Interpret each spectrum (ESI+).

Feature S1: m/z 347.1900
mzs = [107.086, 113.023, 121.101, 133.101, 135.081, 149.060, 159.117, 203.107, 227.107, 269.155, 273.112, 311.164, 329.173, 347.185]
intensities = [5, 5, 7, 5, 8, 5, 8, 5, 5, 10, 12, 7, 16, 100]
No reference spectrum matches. No formula scored well. Low-mass fragments fit 159.117 C12H15+, 135.081 C9H11O+, 133.101 C10H13+, 121.101 C9H13+, 113.023 C5H5O3+, 107.086 C8H11+. Elutes at 440 s.

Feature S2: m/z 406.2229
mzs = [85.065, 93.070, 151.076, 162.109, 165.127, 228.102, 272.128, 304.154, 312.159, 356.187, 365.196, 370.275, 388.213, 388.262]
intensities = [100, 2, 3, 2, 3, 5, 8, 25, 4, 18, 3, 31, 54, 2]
annotation = ["C5H9O+", "", "", "", "", "C14H14NO2+", "C16H18NO3+", "C17H22NO4+", "", "C21H26NO4+", "", "", "C22H30NO5+", ""]
Likely formula C22H31NO6 ([M+H]+, ion C22H32NO6+). Estimated probability 0.77. Elutes at 437 s.

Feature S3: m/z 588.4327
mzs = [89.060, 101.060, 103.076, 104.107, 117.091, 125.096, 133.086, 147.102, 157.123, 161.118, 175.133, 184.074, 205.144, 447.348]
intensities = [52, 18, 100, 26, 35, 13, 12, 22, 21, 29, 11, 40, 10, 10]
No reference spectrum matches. No formula scored well. Low-mass fragments fit 161.118 C8H17O3+, 157.123 C9H17O2+, 147.102 C7H15O3+, 133.086 C6H13O3+, 125.096 C8H13O+, 117.091 C6H13O2+, 104.107 C5H14NO+, 103.076 C5H11O2+, 101.060 C5H9O2+, 89.060 C4H9O2+. Elutes at 470 s.

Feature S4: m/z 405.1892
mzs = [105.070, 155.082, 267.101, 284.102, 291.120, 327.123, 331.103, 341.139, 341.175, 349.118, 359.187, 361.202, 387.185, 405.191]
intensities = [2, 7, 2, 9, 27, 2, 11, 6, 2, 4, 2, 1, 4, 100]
Tentative composition C22H29O7+. A better scan would help confirm this. Elutes at 389 s.

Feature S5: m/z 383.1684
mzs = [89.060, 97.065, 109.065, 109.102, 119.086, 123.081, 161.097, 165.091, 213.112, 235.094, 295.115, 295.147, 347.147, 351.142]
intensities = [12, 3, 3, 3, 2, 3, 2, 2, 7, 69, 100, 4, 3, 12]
annotation = ["C4H9O2+", "", "", "", "", "", "", "", "C11H17O4+", "C11H16NaO4+", "C13H20NaO6+", "", "", "C16H24NaO7+"]
Likely formula C17H28O8 ([M+Na]+, ion C17H28NaO8+). Estimated probability 0.89. Elutes at 422 s.

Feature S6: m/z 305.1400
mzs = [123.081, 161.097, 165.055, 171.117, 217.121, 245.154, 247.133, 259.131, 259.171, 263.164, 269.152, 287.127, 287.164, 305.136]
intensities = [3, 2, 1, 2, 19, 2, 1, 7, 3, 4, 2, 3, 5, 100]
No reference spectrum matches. No formula scored well. Low-mass fragments fit 171.117 C13H15+, 123.081 C8H11O+. Elutes at 406 s.

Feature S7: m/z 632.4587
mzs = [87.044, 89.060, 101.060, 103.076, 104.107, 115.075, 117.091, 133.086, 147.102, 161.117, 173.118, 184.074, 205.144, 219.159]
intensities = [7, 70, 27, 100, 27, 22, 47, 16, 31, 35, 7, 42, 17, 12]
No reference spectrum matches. No formula scored well. Low-mass fragments fit 173.118 C9H17O3+, 161.117 C8H17O3+, 147.102 C7H15O3+, 133.086 C6H13O3+, 117.091 C6H13O2+, 115.075 C6H11O2+, 104.107 C5H14NO+, 103.076 C5H11O2+, 101.060 C5H9O2+, 89.060 C4H9O2+, 87.044 C4H7O2+. Elutes at 465 s.

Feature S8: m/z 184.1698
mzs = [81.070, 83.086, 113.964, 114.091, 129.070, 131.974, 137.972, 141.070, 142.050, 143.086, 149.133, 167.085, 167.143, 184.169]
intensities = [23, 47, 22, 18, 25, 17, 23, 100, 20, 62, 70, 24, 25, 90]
Composition C11H22NO+; not identified further. Elutes at 496 s.

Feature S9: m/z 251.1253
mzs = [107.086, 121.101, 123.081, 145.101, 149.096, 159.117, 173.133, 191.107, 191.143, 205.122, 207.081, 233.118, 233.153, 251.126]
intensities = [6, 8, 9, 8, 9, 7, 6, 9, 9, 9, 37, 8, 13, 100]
Tentative composition C12H20NaO4+. A better scan would help confirm this. Elutes at 450 s.

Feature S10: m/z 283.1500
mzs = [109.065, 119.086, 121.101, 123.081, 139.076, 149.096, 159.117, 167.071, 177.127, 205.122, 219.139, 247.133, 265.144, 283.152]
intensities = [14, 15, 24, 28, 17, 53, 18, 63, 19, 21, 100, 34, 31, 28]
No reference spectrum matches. No formula scored well. Low-mass fragments fit 159.117 C12H15+, 121.101 C9H13+, 119.086 C9H11+. Elutes at 422 s.

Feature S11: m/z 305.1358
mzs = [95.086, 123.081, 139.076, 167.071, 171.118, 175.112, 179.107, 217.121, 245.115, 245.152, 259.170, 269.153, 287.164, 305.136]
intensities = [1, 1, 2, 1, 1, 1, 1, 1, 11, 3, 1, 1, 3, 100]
annotation = ["C7H11+", "C8H11O+", "C8H11O2+", "C9H11O3+", "C13H15+", "C12H15O+", "C11H15O2+", "", "C13H18NaO3+", "", "", "", "", "precursor"]
Likely formula C15H22O5 ([M+Na]+, ion C15H22NaO5+). Estimated probability 0.84. Elutes at 476 s.

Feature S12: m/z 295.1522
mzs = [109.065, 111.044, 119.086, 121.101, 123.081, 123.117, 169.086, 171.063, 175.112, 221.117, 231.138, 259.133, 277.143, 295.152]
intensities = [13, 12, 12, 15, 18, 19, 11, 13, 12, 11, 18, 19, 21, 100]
annotation = ["C7H9O+", "C6H7O2+", "C9H11+", "C9H13+", "C8H11O+", "C9H15+", "C9H13O3+", "C6H12NaO4+", "C12H15O+", "C13H17O3+", "", "", "C14H22NaO4+", "precursor"]
Tentative composition C14H24NaO5+. Another ion of the same compound would help confirm this. Estimated probability 0.71. Elutes at 413 s.

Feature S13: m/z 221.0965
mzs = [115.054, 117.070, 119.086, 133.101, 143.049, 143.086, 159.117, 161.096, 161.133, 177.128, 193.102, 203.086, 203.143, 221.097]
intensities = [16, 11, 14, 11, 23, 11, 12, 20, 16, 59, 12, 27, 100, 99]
Likely formula C16H12O ([M+H]+, ion C16H13O+). Elutes at 474 s.

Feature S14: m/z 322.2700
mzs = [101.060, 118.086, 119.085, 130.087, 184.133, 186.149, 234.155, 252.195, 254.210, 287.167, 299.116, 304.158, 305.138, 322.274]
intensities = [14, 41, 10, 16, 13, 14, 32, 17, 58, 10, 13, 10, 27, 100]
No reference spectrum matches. No formula scored well. Low-mass fragments fit 119.085 C9H11+, 118.086 C5H12NO2+, 101.060 C5H9O2+. Elutes at 438 s.

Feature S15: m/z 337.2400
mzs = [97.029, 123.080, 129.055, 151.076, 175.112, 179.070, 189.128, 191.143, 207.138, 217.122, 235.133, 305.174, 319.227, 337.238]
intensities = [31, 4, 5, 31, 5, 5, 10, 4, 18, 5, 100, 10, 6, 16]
annotation = ["C5H5O2+", "C8H11O+", "C6H9O3+", "C9H11O2+", "C12H15O+", "C10H11O3+", "C13H17O+", "C13H19O+", "C13H19O2+", "", "C14H19O3+", "", "C20H31O3+", "precursor"]
Tentative composition C20H33O4+. Estimated probability 0.79. Elutes at 443 s.

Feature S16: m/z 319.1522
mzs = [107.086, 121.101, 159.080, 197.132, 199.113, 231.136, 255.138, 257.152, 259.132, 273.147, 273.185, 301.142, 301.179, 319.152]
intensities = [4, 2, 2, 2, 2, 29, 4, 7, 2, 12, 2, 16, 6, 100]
annotation = ["C8H11+", "C9H13+", "C11H11O+", "C15H17+", "C14H15O+", "C13H20NaO2+", "", "C15H22NaO2+", "", "C15H22NaO3+", "", "C16H22NaO4+", "", "precursor"]
Likely formula C16H24O5 ([M+Na]+, ion C16H24NaO5+). Estimated probability 0.81. Elutes at 418 s.

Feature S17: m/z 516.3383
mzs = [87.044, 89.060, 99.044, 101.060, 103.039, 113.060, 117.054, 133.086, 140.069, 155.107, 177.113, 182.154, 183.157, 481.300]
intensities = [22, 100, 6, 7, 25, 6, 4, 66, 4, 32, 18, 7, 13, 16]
annotation = ["C4H7O2+", "C4H9O2+", "C5H7O2+", "C5H9O2+", "C4H7O3+", "C6H9O2+", "", "C6H13O3+", "", "C9H15O2+", "C8H17O4+", "C11H20NO+", "", "C23H45O10+"]
Likely formula C23H46O11 ([M+NH4]+, ion C23H50NO11+). A better scan would help confirm this. Estimated probability 0.91. Elutes at 380 s.
Candidates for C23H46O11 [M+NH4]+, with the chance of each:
C=CCOCCOCCOCCOCCOCCOCCOCCOCCOCCOCCO 0.20
none of these 0.80

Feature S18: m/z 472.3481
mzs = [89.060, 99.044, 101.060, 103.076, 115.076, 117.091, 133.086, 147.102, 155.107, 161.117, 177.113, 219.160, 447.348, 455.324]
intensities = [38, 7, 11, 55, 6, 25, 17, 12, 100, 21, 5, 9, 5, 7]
annotation = ["C4H9O2+", "C5H7O2+", "C5H9O2+", "C5H11O2+", "C6H11O2+", "C6H13O2+", "C6H13O3+", "C7H15O3+", "C9H15O2+", "C8H17O3+", "C8H17O4+", "C11H23O4+", "", ""]
Likely formula C22H46O9 ([M+NH4]+, ion C22H50NO9+). Class: Organooxygen compounds. Estimated probability 0.89. Elutes at 385 s.

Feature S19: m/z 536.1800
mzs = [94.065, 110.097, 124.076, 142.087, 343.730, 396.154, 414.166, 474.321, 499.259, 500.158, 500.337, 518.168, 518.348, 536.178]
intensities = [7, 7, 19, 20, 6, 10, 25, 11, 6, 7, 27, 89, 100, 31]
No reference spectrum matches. No formula scored well. Low-mass fragments fit 142.087 C7H12NO2+, 124.076 C7H10NO+, 110.097 C7H12N+, 94.065 C6H8N+. Elutes at 399 s.

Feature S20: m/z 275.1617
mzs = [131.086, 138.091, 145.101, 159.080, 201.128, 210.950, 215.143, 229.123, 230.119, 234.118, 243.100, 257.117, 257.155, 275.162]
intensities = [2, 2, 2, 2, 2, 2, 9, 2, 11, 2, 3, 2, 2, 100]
Tentative composition C15H24NaO3+. A better scan would help confirm this. Elutes at 410 s.

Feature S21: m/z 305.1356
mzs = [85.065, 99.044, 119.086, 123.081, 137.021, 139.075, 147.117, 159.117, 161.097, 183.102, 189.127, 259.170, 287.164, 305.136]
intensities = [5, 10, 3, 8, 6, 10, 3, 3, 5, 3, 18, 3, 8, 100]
annotation = ["C5H9O+", "C5H7O2+", "C9H11+", "C8H11O+", "C5H6NaO3+", "C8H11O2+", "C11H15+", "C12H15+", "C11H13O+", "C10H15O3+", "C13H17O+", "", "", "precursor"]
Tentative composition C15H22NaO5+. Another ion of the same compound would help confirm this. Estimated probability 0.84. Elutes at 497 s.

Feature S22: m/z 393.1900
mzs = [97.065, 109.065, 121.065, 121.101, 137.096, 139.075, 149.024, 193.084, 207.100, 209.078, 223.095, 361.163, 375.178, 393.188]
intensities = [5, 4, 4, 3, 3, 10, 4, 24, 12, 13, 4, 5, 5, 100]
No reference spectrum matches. Formula candidates: C19H30NaO7+ (score 0.23, explains 92%). Low-mass fragments fit 137.096 C9H13O+, 121.101 C9H13+, 121.065 C8H9O+, 109.065 C7H9O+, 97.065 C6H9O+. Elutes at 454 s.

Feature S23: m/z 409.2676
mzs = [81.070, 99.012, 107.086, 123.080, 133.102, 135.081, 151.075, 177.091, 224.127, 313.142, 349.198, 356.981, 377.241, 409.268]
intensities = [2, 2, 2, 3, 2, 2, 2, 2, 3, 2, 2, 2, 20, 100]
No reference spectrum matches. No formula scored well. Neutral losses: CH4O to 377.241. Low-mass fragments fit 135.081 C9H11O+, 133.102 C10H13+, 123.080 C8H11O+, 107.086 C8H11+, 81.070 C6H9+. Elutes at 453 s.

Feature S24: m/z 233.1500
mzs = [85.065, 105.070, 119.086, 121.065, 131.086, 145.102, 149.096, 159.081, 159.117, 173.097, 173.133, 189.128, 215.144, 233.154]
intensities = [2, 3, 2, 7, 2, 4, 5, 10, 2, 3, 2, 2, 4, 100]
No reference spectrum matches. No formula scored well. Low-mass fragments fit 85.065 C5H9O+. Elutes at 494 s.

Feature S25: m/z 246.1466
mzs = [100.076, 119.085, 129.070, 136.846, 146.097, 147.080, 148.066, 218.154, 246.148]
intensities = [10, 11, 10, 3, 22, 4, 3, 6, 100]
annotation = ["C5H10NO+", "C9H11+", "C10H9+", "", "C10H12N+", "C10H11O+", "", "", "precursor"]
Likely formula C13H21NO2 ([M+Na]+, ion C13H21NNaO2+). Another ion of the same compound would help confirm this. Estimated probability 0.81. Elutes at 481 s.

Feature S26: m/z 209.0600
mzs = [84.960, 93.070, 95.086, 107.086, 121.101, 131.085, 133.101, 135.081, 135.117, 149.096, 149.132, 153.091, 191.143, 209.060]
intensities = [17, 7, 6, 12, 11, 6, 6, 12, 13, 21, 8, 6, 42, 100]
Tentative composition C14H9O2+. Some main peaks are unassigned, so the spectrum may be mixed. Elutes at 449 s.

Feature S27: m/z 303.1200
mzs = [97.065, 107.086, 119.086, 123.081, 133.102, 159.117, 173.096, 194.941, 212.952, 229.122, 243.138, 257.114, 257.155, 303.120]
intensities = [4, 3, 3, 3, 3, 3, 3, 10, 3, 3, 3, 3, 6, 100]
annotation = ["C6H9O+", "C8H11+", "C9H11+", "C8H11O+", "C10H13+", "C12H15+", "C12H13O+", "", "", "C15H17O2+", "", "", "", "precursor"]
Tentative composition C15H20NaO5+. Estimated probability 0.59. Elutes at 388 s.

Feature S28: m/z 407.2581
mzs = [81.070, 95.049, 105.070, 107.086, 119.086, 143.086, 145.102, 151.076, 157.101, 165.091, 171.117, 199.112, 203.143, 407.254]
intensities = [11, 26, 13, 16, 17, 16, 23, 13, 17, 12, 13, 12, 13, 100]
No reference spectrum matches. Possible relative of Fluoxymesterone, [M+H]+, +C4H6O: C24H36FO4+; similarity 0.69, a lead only. Formula candidates: C27H35O3+ (score 0.87, explains 100%). If C27H35O3+: assigned ions: 203.143 C14H19O+, 199.112 C14H15O+, 171.117 C13H15+, 165.091 C10H13O2+, 157.101 C12H13+, 151.076 C9H11O2+, 145.102 C11H13+, 143.086 C11H11+, 119.086 C9H11+, 107.086 C8H11+, 105.070 C8H9+, 95.049 C6H7O+, 81.070 C6H9+. Elutes at 510 s.

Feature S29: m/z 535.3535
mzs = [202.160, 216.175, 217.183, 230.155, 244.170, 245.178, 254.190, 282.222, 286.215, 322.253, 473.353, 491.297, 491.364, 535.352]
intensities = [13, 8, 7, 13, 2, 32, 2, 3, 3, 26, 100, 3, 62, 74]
annotation = ["C14H20N+", "C15H22N+", "", "C15H20NO+", "", "C16H23NO+•", "", "", "", "C23H32N+", "C32H45N2O+", "", "C32H47N2O2+", "precursor"]
Tentative composition C33H47N2O4+. Estimated probability 0.53. Elutes at 449 s.

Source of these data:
Sample origin: Pseudo-nitzschia multiseries
Mass spectrometer: Q-Exactive
Extract: unfiltered
Material: culture dissolved organic matter
Dataset: Pseudonitzschia Metabolomes
MassIVE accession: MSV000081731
